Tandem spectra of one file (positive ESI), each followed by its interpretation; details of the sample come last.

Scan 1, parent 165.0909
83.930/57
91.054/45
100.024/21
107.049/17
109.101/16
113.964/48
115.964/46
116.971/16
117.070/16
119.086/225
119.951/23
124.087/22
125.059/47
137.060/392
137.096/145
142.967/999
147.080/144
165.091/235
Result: Ion C10H13O2+, likely [M+H]+ of C10H12O2; structure open. tR 369 s.

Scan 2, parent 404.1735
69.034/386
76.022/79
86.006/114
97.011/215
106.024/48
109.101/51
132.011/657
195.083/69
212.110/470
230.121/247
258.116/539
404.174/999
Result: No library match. Tentative formulas, best first: C18H30NO7S+, score 0.57. If C18H30NO7S+: fragment formulas: 258.116 C12H20NO3S+, 230.121 C11H20NO2S+, 212.110 C11H18NOS+, 109.101 C8H13+, 97.011 C5H5S+, 69.034 C4H5O+. Mass differences fit C6H10O4 to 258.116. tR 187 s.

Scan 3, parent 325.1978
57.070/43 "C4H9+"
81.070/46 "C6H9+"
83.086/43 "C6H11+"
95.086/102 "C7H11+"
97.101/55 "C7H13+"
269.135/28 "C12H22NaO5+ (C4H8 lost)"
325.198/999 "precursor"
Result: Tentatively dibutyl 2-butoxybutanedioate, CCCCOC(=O)CC(OCCCC)C(=O)OCCCC (C16H30O5, [M+Na]+). This ion alone may not settle the call. tR 435 s.

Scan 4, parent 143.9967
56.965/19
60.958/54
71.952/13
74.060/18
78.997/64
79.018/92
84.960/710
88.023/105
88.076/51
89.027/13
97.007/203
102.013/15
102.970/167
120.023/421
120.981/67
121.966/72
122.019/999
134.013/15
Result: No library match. No confident formula. Fragments with one fitting formula: 79.018 C5H3O+. tR 240 s.

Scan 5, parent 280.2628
57.070/271 "C4H9+"
67.054/503 "C5H7+"
69.070/582 "C5H9+"
81.070/999 "C6H9+"
83.085/597 "C6H11+"
93.070/248 "C7H9+"
95.085/949 "C7H11+"
97.101/372 "C7H13+"
109.101/651 "C8H13+"
121.101/346 "C9H13+"
123.117/383 "C9H15+"
133.064/353
133.101/337 "C10H13+"
135.117/294 "C10H15+"
147.117/320 "C11H15+"
245.226/769 "C18H29+ (H2O + NH3 lost)"
263.237/851 "C18H31O+ (NH3 lost)"
280.263/715 "precursor"
Result: Ion formula C18H34NO+; adduct and structure open. Likely class: Fatty Acyls. tR 356 s.

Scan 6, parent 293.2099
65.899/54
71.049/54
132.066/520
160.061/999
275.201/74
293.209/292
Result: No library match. No confident formula. Fragments with one fitting formula: 71.049 C4H7O+. tR 311 s.

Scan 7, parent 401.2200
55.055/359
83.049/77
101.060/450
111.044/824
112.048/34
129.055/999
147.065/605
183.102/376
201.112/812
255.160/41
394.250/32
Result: The ion at 201.112 would be the monomer if this is a proton-bound dimer. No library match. Tentative formulas, best first: C17H37O8S+, score 0.08. Fragments with one fitting formula: 129.055 C6H9O3+, 111.044 C6H7O2+, 101.060 C5H9O2+, 83.049 C5H7O+, 55.055 C4H7+. tR 259 s.

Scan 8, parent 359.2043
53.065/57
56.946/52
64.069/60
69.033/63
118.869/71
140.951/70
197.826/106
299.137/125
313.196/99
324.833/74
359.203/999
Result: Ion formula probably C16H32NaO7+. This ion alone may not settle the call. tR 244 s.

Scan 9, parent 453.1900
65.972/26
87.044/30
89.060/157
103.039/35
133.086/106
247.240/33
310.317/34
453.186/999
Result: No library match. Tentative formulas, best first: C26H29O7+, score 0.76. If right, neutral C26H28O7, [M+H]+. If C26H29O7+: fragment formulas: 103.039 C4H7O3+, 87.044 C4H7O2+. tR 205 s.

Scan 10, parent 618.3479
55.055/88 "C4H7+"
58.058/42
62.070/44
63.940/44
101.060/312 "C5H9O2+"
111.044/544 "C6H7O2+"
129.055/598 "C6H9O3+"
147.065/287 "C6H11O4+"
183.101/379 "C10H15O3+"
201.112/999 "C10H17O4+"
244.817/53
255.160/111 "C14H23O4+"
362.999/58
401.216/66 "C20H33O8+"
525.630/58
Result: [M+NH4]+ of C30H48O12, probably (AA-BD)3 cyclic, O=C1CCCCC(=O)OCCCCOC(=O)CCCCC(=O)OCCCCOC(=O)CCCCC(=O)OCCCCO1. Likely class: Carboxylic acids and derivatives. tR 379 s.
Ranked candidates for C30H48O12 [M+NH4]+: (AA-BD)3 cyclic, O=C1CCCCC(=O)OCCCCOC(=O)CCCCC(=O)OCCCCOC(=O)CCCCC(=O)OCCCCO1, p=79%; none of these, p=21%

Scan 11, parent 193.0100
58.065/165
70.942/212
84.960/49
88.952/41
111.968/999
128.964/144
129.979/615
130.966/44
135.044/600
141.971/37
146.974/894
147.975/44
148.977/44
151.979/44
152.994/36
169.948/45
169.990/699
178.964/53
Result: Likely inorganic or metal-containing ion. tR 728 s.

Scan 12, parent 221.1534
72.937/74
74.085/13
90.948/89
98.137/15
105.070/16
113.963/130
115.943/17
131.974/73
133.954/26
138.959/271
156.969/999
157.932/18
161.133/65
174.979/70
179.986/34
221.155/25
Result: Ion formula C14H21O2+; adduct and structure open. This scan alone may not settle the call. Much of the strong signal is not assigned to this ion. tR 474 s.

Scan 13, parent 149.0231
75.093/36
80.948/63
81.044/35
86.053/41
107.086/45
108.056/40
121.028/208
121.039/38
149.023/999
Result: Ion formula probably C8H5O3+. tR 544 s.

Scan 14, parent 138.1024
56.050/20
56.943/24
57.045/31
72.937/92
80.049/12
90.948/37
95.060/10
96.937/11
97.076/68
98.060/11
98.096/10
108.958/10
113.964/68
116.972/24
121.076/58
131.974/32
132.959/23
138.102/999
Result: Ion formula C7H12N3+; adduct and structure open. tR 708 s.

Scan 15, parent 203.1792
63.081/73
81.070/71 "C6H9+"
91.082/66
95.086/147 "C7H11+"
107.086/63 "C8H11+ (C7H12 lost)"
109.016/70
109.101/100 "C8H13+ (C7H10 lost)"
111.968/315
121.101/311 "C9H13+ (C6H10 lost)"
129.979/165
133.101/129 "C10H13+ (C5H10 lost)"
147.117/144 "C11H15+ (C4H8 lost)"
161.133/78 "C12H17+ (C3H6 lost)"
203.179/999 "precursor"
Result: Ion formula C15H23+; adduct and structure open. tR 354 s.

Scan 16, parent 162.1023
73.028/14
94.065/14 "C6H8N+ (C3H4N2 lost)"
100.075/18
111.968/15
112.966/8
121.076/42 "C7H9N2+ (C2H3N lost)"
121.966/25
122.071/14 "C6H8N3+ (C3H4 lost)"
122.083/23 "C7H10N2+•"
122.097/6 "C8H12N+ (CN2 lost)"
123.079/21 "C6H9N3+•"
135.091/15 "C8H11N2+ (HCN lost)"
136.087/15 "C7H10N3+ (C2H2 lost)"
138.993/97
139.976/8
145.075/14 "C9H9N2+ (NH3 lost)"
147.079/16 "C8H9N3+•"
162.102/999 "precursor"
Result: Ion formula C9H12N3+; adduct and structure open. tR 708 s.

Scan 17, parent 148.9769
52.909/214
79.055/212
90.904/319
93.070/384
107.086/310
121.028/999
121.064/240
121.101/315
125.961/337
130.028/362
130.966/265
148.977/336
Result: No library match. No confident formula. Mass differences fit H2O to 130.966. tR 251 s.

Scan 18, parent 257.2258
52.895/51
94.882/74
95.086/94 "C7H11+"
107.085/72 "C8H11+"
109.101/119 "C8H13+"
135.117/148 "C10H15+"
140.068/285
147.117/172 "C11H15+"
161.132/112 "C12H17+ (C7H12 lost)"
169.885/79
175.148/150 "C13H19+ (C6H10 lost)"
257.227/999 "precursor"
Result: Ion formula C19H29+; adduct and structure open. tR 352 s.
Ranked candidates: Androstane-3,17-diol, CC12CCC3C(CCC4CC(O)CCC43C)C1CCC2O as [M+H-2H2O]+, p=30%; Androstenol, CC12C=CCC1C1CCC3CC(O)CCC3(C)C1CC2 as [M+H-H2O]+, p=11%; CC12CCCC=C1CCC1C2CCC2(C)C(O)CCC12 as [M+H-H2O]+, p=9%; CC12CCCCC1=CCC1C2=CCC2(C)CCCC12 as [M+H]+, p=4%; none of these, p=46%

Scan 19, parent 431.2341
57.070/607 "C4H9+"
216.952/49
263.046/831 "C13H12O4P+"
319.109/638 "C17H20O4P+"
320.114/96
375.172/999 "C21H28O4P+ (C4H8 lost)"
376.173/71
Result: Ion C25H36O4P+, likely [M+H]+ of C25H35O4P; structure open. Likely class: Organic phosphoric acids and derivatives. tR 459 s.

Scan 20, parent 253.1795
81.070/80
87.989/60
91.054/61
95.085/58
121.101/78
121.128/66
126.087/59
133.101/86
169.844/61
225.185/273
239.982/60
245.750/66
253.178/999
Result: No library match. Tentative formulas, best first: C15H25O3+, score 0.51. If right, neutral C15H24O3, [M+H]+. If C15H25O3+: fragments: 225.185 C14H25O2+, 133.101 C10H13+, 121.101 C9H13+, 95.085 C7H11+, 91.054 C7H7+, 81.070 C6H9+. Mass differences fit CO to 225.185. tR 277 s.

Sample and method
Sample origin: Homo sapiens
Instrument: Q Exactive
Preparation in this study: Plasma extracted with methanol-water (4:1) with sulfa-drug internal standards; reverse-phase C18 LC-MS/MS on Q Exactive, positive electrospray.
Time: Visit1
Material: blood plasma
Extract: methanol-water (4:1)
Method: C18 positive mode Q Exactive
Sampling clock time: 11:15
Clinical group: sleep deprivation
Title: ONR Primary - Human-Plasma
Tags: GNPS, metabolomics, sleep, humans
